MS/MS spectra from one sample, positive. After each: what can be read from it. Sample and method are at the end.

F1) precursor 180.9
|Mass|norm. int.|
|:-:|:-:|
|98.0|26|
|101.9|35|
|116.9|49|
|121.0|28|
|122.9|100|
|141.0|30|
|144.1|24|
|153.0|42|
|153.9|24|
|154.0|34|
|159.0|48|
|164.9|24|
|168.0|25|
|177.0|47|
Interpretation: Likely inorganic or metal-containing ion. (p = 0.65). Retention time: 215 s.

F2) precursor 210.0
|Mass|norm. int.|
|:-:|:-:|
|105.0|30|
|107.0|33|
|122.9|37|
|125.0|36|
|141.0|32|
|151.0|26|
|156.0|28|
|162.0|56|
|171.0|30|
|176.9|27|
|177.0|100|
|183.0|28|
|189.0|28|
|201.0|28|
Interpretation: Likely inorganic or metal-containing ion. (p = 0.65). Retention time: 312 s.

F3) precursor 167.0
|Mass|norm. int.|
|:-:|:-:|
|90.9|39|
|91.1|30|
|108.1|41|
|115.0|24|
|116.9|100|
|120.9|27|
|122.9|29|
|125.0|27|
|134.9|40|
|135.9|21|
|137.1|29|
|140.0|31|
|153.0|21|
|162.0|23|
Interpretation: Likely inorganic or metal-containing ion. (p = 0.65). Retention time: 227 s.

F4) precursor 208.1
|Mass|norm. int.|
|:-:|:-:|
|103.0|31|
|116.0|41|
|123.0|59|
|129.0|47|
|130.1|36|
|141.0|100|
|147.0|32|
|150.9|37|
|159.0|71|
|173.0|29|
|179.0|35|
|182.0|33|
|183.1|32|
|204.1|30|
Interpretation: Ion formula probably C11H14NO3+. The call may need more than this one scan. Retention time: 192 s.

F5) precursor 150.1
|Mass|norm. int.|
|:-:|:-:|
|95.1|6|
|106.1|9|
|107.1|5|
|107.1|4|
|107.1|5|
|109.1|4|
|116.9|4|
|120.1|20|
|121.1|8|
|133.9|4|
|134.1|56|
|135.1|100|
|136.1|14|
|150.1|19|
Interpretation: Composition C10H16N+; not identified further. This scan alone may not settle the call. (p = 0.96). Retention time: 333 s.

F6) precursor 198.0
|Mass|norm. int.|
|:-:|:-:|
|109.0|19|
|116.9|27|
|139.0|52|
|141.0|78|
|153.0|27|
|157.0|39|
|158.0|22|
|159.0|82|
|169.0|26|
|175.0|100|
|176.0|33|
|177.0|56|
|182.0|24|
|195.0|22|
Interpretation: Likely inorganic or metal-containing ion. (p = 0.65). Retention time: 196 s.

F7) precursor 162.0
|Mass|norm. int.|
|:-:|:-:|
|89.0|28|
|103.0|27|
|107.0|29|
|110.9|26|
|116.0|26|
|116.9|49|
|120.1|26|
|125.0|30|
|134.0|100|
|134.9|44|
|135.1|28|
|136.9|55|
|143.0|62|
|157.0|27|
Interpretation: Likely inorganic or metal-containing ion. (p = 0.65). Retention time: 186 s.

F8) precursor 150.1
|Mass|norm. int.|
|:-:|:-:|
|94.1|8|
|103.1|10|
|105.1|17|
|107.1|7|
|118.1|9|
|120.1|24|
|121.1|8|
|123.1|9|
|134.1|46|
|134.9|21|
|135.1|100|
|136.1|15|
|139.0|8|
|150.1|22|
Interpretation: Ion formula probably C10H16N+. This scan alone may not settle the call. Retention time: 235 s.

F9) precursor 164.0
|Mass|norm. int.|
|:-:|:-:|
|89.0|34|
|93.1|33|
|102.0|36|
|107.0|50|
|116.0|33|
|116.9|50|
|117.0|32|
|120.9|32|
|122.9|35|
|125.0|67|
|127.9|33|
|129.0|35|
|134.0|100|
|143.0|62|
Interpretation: Likely inorganic or metal-containing ion. This scan alone may not settle the call. (p = 0.69). Retention time: 201 s.

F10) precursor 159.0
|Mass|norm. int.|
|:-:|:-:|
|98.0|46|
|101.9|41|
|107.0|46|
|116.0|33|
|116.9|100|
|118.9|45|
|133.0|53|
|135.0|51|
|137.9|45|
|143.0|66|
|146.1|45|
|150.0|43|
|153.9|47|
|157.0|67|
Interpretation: Likely inorganic or metal-containing ion. (p = 0.65). Retention time: 286 s.

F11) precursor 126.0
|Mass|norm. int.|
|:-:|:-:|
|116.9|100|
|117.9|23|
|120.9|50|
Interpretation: Likely inorganic or metal-containing ion. (p = 0.80). Retention time: 232 s.

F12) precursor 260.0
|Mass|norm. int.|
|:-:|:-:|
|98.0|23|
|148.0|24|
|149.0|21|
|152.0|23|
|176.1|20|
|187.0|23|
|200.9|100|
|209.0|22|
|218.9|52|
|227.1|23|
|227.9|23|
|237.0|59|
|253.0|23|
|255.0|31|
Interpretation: Likely inorganic or metal-containing ion. (p = 0.65). Retention time: 217 s.

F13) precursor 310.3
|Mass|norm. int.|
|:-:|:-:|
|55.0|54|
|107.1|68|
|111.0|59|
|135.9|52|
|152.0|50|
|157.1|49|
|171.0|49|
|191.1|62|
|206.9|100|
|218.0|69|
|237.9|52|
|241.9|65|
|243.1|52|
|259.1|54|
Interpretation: Ion formula probably C19H36NO2+. Retention time: 324 s.

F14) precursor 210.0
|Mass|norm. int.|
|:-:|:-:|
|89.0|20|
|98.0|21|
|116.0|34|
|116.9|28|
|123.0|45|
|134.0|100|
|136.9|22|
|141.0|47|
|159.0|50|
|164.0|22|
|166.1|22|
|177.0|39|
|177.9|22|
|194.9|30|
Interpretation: Likely inorganic or metal-containing ion. (p = 0.65). Retention time: 210 s.

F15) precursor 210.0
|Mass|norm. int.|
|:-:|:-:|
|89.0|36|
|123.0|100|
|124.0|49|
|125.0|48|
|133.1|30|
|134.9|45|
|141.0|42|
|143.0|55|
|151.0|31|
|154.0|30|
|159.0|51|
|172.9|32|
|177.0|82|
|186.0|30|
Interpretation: Likely inorganic or metal-containing ion. (p = 0.65). Retention time: 266 s.

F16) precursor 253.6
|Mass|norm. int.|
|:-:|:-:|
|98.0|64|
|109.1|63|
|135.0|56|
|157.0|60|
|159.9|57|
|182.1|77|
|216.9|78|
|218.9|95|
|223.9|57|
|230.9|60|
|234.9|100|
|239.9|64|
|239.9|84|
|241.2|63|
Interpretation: Likely inorganic or metal-containing ion. (p = 0.65). Retention time: 324 s.

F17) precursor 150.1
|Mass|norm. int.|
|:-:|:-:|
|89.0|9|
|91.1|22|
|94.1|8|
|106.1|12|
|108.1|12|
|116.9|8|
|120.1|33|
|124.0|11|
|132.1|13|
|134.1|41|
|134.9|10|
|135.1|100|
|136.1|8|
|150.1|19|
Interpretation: Ion formula probably C10H16N+. This scan alone may not settle the call. Retention time: 198 s.

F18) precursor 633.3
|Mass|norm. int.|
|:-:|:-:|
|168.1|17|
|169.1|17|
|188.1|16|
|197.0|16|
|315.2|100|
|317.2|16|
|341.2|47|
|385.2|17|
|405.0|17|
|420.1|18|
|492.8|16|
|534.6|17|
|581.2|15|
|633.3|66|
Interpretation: Ion formula probably C33H46N4NaO7+. Another ion of the same compound would help confirm this. (p = 0.63). Retention time: 285 s.

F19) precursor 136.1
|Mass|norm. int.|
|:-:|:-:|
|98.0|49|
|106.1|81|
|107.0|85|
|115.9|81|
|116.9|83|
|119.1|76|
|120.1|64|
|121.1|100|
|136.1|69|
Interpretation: Ion formula probably C9H14N+. Retention time: 377 s.

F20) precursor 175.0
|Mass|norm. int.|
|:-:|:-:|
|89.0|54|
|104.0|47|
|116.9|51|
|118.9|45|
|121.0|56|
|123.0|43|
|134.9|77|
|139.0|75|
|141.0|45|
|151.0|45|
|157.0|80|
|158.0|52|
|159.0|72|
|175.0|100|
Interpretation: Likely inorganic or metal-containing ion. (p = 0.65). Retention time: 223 s.

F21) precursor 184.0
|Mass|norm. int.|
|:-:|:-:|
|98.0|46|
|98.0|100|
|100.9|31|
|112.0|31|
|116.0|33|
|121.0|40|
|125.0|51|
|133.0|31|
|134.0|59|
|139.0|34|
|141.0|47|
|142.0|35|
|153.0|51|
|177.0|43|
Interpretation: Likely inorganic or metal-containing ion. (p = 0.65). Retention time: 243 s.

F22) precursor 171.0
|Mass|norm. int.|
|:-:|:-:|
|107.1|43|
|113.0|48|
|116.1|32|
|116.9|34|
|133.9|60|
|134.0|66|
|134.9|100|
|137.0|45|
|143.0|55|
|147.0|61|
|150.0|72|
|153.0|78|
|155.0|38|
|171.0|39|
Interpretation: Likely inorganic or metal-containing ion. (p = 0.65). Retention time: 206 s.

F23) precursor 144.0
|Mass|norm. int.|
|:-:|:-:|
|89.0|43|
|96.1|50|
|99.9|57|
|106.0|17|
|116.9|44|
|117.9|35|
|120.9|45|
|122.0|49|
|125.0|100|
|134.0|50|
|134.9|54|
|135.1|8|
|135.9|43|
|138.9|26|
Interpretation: Likely inorganic or metal-containing ion. (p = 0.65). Retention time: 196 s.

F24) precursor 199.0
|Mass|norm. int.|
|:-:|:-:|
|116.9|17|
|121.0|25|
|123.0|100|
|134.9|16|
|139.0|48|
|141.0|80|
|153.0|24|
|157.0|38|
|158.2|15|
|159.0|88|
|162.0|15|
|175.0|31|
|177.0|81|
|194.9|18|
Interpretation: Likely inorganic or metal-containing ion. (p = 0.80). Retention time: 359 s.

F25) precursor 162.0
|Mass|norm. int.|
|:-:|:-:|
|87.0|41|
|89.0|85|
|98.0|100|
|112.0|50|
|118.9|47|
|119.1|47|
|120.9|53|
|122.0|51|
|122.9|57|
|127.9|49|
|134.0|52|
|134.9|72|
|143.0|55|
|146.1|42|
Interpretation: Likely inorganic or metal-containing ion. (p = 0.65). Retention time: 280 s.

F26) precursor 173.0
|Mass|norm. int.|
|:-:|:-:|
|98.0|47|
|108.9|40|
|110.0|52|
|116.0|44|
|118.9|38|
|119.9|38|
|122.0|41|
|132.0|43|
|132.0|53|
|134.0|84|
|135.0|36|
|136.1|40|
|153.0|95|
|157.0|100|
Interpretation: Likely inorganic or metal-containing ion. (p = 0.65). Retention time: 321 s.

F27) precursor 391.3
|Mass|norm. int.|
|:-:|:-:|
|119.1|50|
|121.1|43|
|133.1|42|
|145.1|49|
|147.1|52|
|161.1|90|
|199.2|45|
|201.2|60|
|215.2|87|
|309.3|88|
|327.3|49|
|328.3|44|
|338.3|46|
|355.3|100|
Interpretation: Ion C24H39O4+, likely [M+H]+ of C24H38O4; structure open. (p = 0.78). Retention time: 322 s.
Structure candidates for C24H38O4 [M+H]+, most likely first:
  3alpha,12beta-Dihydroxy-5beta-chol-9(11)-en-24-oic Acid, CC(CCC(=O)O)C1CCC2C3CCC4CC(O)CCC4(C)C3=CC(O)C12C 0.30
  7beta-Hydroxy-12-oxo-5beta-cholan-24-oic Acid, CC(CCC(=O)O)C1CCC2C3C(O)CC4CCCCC4(C)C3CC(=O)C12C 0.08
  3a,7k-chenodeoxy-cholic-acid, CC(CCC(=O)O)C1CCC2C3C(=O)CC4CC(O)CCC4(C)C3CCC12C 0.05
  CC(CC(O)C(=O)O)C1CCC2C3CCC4CCCCC4(C)C3CC(=O)C12C 0.04
  other 0.53

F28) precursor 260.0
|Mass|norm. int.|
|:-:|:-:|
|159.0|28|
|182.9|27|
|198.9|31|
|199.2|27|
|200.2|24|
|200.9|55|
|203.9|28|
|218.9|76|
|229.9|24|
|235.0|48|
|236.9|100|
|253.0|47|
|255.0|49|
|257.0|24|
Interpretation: Likely inorganic or metal-containing ion. (p = 0.65). Retention time: 362 s.

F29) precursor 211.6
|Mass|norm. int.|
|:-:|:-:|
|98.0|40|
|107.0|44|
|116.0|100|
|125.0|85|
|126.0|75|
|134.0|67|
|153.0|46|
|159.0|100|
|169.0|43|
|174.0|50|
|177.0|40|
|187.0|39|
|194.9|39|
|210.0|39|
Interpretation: Likely inorganic or metal-containing ion. (p = 0.65). Retention time: 211 s.
